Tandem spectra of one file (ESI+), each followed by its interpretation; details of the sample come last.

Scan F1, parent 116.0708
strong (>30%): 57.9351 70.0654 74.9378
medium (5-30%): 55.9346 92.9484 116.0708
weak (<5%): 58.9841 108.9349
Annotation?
Tentatively Proline, O=C(O)C1CCCN1 (C5H9NO2, [M+H]+). Some main peaks are unassigned, so the spectrum may be mixed. It comes off at 157 s.

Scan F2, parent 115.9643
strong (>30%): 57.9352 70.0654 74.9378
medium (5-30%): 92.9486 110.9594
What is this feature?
Likely nickel adduct ion: NiC2H4NO+. A better scan would help confirm this. It comes off at 158 s.

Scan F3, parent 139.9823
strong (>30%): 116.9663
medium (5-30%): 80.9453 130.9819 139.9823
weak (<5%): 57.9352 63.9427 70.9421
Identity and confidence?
Reads as inorganic or metal-containing ion. It comes off at 158 s.

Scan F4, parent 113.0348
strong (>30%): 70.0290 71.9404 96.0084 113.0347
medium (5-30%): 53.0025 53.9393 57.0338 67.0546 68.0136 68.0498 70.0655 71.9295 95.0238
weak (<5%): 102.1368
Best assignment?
[M+H]+ of C4H4N2O2, probably Uracil, O=c1cc[nH]c(=O)[nH]1. Likely class: Diazines. It comes off at 159 s.
Ranked candidates for C4H4N2O2 [M+H]+: Uracil, O=c1cc[nH]c(=O)[nH]1 (72%) | 4-iminooxazin-3-one, N=c1cco[nH]c1=O (4%) | none of these (24%)
Annotated peaks: m/z 53.0025 C3HO+ (CH4N2O lost) | m/z 57.0338 C3H5O+ (CN2O lost) | m/z 68.0136 C3H2NO+ (CH3NO lost) | m/z 70.0290 C3H4NO+ (HNCO lost) | m/z 95.0238 C4H3N2O+ (H2O lost) | m/z 96.0084 C4H2NO2+ (NH3 lost) | m/z 113.0347 C4H5N2O2+ precursor

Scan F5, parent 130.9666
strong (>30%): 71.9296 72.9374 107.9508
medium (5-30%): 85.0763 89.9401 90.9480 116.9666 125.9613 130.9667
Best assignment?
Reads as inorganic or metal-containing ion. It comes off at 159 s.

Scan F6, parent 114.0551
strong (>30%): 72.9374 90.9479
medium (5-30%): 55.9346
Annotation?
Best ion formula, uncertain: C5H8NO2+. Some main peaks are unassigned, so the spectrum may be mixed. It comes off at 159 s.

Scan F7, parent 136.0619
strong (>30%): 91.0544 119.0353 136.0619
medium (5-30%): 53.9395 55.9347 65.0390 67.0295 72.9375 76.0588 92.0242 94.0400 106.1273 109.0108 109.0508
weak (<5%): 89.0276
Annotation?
Precursor loses NH3 to 119.0353, HCN to 109.0508. By mass alone: 119.0353 C5H3N4+, 109.0508 C4H5N4+, 94.0400 C4H4N3+, 92.0242 C4H2N3+, 91.0544 C7H7+, 67.0295 C3H3N2+, 65.0390 C5H5+. It comes off at 160 s.

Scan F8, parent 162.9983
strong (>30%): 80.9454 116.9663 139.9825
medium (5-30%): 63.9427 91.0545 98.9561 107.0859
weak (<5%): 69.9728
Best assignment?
Reads as inorganic or metal-containing ion. It comes off at 161 s.

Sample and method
Mass spectrometer: Orbitrap Fusion Lumos
Study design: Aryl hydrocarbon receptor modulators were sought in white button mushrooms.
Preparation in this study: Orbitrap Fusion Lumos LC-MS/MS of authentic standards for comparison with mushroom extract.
Sample: run type: standard; material: 2-mercaptobenzothiazole
Project: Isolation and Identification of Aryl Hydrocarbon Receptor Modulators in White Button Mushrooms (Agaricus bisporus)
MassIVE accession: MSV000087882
